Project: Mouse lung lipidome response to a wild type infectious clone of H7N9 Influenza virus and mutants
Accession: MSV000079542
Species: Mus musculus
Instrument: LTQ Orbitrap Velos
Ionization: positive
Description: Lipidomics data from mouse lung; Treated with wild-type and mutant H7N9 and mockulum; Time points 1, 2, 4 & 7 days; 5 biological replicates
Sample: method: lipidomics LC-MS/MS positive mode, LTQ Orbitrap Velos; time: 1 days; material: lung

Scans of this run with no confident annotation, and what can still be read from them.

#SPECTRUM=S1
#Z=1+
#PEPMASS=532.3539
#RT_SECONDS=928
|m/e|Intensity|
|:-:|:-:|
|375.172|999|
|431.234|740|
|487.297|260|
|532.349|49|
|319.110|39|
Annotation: Mass differences fit C2H7N to 487.297. Formula candidates: C31H51NO4P+ 0.41.

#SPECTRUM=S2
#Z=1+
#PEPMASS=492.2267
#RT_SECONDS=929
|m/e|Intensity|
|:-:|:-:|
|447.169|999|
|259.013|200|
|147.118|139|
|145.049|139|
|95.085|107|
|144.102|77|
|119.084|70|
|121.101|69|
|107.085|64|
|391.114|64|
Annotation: Mass differences fit C2H7N to 447.169. Fragments with one fitting formula: 147.118 C11H15+, 121.101 C9H13+, 95.085 C7H11+.

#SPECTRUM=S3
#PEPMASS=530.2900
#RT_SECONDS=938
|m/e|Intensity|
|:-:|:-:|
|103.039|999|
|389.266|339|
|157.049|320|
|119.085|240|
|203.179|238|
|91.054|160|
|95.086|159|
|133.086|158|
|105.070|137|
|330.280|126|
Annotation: Fragments with one fitting formula: 133.086 C6H13O3+, 119.085 C9H11+, 105.070 C8H9+, 103.039 C4H7O3+, 95.086 C7H11+, 91.054 C7H7+. Often a marker: 133.086 (polyethylene glycol unit), 91.054 (benzyl or tropylium); isomers are possible. Formula candidates: C24H45NNaO10+ 0.08.

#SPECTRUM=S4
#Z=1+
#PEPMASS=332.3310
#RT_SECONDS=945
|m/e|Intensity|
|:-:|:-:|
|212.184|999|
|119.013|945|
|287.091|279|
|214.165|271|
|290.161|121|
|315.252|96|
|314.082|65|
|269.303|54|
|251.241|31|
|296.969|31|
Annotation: The ion is C23H42N+. This scan alone may not settle the call. Much of the strong signal is not assigned to this ion.

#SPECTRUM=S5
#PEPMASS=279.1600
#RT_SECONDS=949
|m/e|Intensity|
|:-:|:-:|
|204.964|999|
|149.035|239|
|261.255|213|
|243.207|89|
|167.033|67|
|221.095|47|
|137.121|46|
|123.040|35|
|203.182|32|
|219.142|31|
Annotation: The ion is C16H23O4+. This scan alone may not settle the call. Much of the strong signal is not assigned to this ion.

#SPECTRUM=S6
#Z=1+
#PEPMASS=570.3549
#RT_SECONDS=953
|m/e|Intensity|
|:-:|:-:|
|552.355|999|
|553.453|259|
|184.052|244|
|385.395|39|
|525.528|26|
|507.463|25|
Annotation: The ion is C30H53NO7P+. This scan alone may not settle the call. Much of the strong signal is not assigned to this ion.

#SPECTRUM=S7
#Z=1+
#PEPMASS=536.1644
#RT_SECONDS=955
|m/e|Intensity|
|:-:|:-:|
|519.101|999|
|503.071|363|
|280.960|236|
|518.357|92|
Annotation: Likely siloxane background ion. This scan alone may not settle the call.

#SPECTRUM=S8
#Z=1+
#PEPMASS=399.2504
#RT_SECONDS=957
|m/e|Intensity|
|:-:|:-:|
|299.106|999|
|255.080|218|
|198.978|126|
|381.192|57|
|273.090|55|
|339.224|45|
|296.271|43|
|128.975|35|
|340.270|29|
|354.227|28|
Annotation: The ion is C18H40O7P+. This scan alone may not settle the call. Much of the strong signal is not assigned to this ion.

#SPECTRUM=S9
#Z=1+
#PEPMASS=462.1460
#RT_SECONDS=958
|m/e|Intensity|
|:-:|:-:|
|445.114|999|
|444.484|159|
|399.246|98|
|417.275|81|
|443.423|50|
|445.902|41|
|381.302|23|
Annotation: Likely siloxane background ion. This scan alone may not settle the call.

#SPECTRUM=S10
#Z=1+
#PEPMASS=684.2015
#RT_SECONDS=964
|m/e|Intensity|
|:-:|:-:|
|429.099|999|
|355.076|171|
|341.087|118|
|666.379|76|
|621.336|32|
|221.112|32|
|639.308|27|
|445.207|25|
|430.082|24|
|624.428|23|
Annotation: Likely siloxane background ion. This scan alone may not settle the call.

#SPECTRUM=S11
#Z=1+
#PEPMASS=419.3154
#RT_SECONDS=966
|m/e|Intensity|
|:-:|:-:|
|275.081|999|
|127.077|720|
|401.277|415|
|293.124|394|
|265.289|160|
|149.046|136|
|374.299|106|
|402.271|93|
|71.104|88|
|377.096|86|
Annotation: Tentative composition C26H43O4+. This scan alone may not settle the call. Much of the strong signal is not assigned to this ion.

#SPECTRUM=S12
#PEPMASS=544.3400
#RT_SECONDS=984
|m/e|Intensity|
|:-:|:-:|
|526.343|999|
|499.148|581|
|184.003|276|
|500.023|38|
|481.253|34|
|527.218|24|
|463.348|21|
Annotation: Tentative composition C28H51NO7P+. This scan alone may not settle the call. Much of the strong signal is not assigned to this ion.

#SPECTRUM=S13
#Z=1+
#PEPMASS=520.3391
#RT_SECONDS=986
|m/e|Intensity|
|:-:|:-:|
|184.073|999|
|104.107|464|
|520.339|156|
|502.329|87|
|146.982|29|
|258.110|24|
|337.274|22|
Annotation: Ion C26H51NO7P+, likely [M+H]+ of C26H50NO7P; structure open. Likely class: Glycerophospholipids.
Peak assignments: 104.107: C5H14NO+; 184.073: C5H15NO4P+; 502.329: C26H49NO6P+ (loss of H2O); 520.339: precursor

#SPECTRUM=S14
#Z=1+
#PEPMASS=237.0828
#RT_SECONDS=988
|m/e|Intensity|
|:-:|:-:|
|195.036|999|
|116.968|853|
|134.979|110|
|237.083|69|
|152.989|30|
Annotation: Likely calcium adduct ion: CaC8H21O3S+.

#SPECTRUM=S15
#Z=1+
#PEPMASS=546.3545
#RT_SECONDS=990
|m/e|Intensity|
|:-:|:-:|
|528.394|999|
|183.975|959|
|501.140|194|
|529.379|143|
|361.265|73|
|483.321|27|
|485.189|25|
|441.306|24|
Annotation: The ion is C28H53NO7P+. This scan alone may not settle the call. Much of the strong signal is not assigned to this ion.

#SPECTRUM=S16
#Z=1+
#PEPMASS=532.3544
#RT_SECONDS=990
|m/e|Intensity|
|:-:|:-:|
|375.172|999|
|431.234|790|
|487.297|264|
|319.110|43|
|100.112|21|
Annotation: Mass differences fit C2H7N to 487.297. Formula candidates: C31H51NO4P+ 0.28.

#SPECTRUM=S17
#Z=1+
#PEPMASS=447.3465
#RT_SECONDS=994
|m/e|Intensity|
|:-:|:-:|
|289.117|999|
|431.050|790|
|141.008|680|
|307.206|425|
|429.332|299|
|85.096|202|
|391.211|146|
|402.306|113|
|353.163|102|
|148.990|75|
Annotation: Tentative composition C28H47O4+. Much of the strong signal is not assigned to this ion.

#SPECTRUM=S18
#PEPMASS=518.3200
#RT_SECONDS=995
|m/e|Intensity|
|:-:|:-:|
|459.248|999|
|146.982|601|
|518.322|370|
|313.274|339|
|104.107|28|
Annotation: Ion C24H50NNaO7P+, likely [M+Na]+ of C24H50NO7P; structure open. Likely class: Glycerophospholipids.
Peak assignments: 146.982: C2H5NaO4P+; 313.274: C19H37O3+; 459.248: C21H41NaO7P+ (loss of C3H9N); 518.322: precursor

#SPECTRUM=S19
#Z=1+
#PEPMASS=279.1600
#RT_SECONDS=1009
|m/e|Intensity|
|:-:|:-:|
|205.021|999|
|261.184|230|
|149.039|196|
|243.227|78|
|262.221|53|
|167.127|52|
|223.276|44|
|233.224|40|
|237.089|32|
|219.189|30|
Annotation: Tentative composition C16H23O4+. This scan alone may not settle the call. Much of the strong signal is not assigned to this ion.

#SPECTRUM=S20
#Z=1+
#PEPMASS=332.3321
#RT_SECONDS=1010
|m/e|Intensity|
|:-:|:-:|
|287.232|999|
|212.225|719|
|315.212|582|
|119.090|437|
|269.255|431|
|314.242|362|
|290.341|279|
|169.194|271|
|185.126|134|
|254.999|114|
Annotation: Tentative composition C23H42N+. This scan alone may not settle the call. Much of the strong signal is not assigned to this ion.

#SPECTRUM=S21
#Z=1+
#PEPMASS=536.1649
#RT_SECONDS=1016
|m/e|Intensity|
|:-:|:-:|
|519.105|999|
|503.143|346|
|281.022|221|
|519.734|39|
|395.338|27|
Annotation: Likely siloxane background ion. This scan alone may not settle the call.

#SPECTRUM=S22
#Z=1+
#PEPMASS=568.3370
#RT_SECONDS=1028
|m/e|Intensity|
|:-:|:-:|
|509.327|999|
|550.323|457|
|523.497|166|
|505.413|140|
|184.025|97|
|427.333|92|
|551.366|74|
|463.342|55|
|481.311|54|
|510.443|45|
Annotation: Ion C28H52NNaO7P+, likely [M+Na]+ of C28H52NO7P; structure open. Likely class: Glycerophospholipids. This scan alone may not settle the call.

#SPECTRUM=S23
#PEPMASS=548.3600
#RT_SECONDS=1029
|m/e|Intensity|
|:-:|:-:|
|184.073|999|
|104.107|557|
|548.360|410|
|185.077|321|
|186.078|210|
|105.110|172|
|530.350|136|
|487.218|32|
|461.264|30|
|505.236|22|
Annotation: A weak lead: LPC 20:3, C28H52NO7P, [M+H]+. What was isolated is the M+2 isotope of that ion.

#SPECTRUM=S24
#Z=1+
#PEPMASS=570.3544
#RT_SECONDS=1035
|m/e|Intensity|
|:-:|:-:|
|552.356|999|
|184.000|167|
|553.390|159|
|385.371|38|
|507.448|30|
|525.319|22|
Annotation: The ion is C30H53NO7P+. This scan alone may not settle the call. Much of the strong signal is not assigned to this ion.

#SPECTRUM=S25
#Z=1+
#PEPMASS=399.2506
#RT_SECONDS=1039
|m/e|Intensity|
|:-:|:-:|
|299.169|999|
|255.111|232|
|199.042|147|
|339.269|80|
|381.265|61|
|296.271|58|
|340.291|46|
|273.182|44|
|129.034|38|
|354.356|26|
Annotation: The ion is C18H40O7P+. This scan alone may not settle the call. Much of the strong signal is not assigned to this ion.

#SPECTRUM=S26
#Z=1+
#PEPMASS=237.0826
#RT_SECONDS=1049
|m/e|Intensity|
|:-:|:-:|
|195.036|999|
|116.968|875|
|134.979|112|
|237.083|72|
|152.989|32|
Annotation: Likely calcium adduct ion: CaC8H21O3S+.

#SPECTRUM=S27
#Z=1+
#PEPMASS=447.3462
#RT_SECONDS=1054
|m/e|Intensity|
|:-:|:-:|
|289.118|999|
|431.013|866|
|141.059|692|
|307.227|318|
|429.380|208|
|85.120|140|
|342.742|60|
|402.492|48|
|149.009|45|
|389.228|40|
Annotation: Tentative composition C28H47O4+. This scan alone may not settle the call. Much of the strong signal is not assigned to this ion.

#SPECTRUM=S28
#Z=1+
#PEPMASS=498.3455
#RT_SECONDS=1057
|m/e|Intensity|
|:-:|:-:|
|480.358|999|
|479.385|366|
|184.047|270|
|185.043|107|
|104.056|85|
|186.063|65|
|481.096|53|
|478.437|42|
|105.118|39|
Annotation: Tentative composition C24H51NO7P+. What was isolated is the M+2 isotope of that ion.

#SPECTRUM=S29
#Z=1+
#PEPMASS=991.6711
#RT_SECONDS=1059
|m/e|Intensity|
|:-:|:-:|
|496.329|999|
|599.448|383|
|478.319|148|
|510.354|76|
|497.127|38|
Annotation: The ion is C48H101N2O14P2+. This scan alone may not settle the call.
Peak assignments: 510.354: C25H53NO7P+; 599.448: C29H63N2O10+

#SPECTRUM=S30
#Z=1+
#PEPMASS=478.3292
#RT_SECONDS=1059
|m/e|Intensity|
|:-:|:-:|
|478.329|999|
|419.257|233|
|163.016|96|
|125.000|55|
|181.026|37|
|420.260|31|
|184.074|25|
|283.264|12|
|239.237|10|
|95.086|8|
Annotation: Probably LPC O-16:2, C24H48NO6P, as [M+H]+.
Peak assignments: 125.000: C2H6O4P+; 163.016: C5H8O4P+; 181.026: C5H10O5P+; 184.074: C5H15NO4P+; 239.237: C16H31O+; 283.264: C18H35O2+ (loss of C6H14NO4P); 419.257: C21H40O6P+ (loss of C3H9N); 478.329: precursor

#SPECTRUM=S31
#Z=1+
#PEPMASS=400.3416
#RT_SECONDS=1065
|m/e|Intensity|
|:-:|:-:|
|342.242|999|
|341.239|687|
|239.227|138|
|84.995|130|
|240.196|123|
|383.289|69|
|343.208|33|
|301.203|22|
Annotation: The ion is C23H46NO4+. This scan alone may not settle the call. Much of the strong signal is not assigned to this ion.

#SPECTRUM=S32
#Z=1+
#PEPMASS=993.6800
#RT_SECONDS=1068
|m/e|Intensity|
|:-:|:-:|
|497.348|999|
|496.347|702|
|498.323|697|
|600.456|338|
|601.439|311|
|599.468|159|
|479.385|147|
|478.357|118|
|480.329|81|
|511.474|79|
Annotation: Tentative composition C48H101N2O14P2+. What was isolated is the M+2 isotope of that ion.

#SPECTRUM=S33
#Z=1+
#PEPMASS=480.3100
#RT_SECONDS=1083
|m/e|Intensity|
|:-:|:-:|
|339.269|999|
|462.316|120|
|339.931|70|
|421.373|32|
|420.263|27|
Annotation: Formula candidates: C30H42NO4+ 0.34.

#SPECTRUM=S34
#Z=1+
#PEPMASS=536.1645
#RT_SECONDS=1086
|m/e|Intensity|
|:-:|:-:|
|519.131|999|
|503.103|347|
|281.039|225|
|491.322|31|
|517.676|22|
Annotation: Likely siloxane background ion. This scan alone may not settle the call.
